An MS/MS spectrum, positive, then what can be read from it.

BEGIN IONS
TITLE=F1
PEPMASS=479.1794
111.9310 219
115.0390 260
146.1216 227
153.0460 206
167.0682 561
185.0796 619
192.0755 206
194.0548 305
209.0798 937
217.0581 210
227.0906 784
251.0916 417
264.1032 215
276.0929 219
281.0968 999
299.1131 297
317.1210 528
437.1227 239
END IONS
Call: Tentative composition C20H31O13+. Retention 2.3 min.

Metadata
Organism or sample type: Homo sapiens
Instrument: maXis
Study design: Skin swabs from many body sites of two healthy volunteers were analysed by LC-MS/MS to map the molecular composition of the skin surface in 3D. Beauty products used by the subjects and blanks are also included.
Extract: ethanol-water (1:1)
Clinical group: healthy
Method: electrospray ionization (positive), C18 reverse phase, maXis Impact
Material: skin swab
Title: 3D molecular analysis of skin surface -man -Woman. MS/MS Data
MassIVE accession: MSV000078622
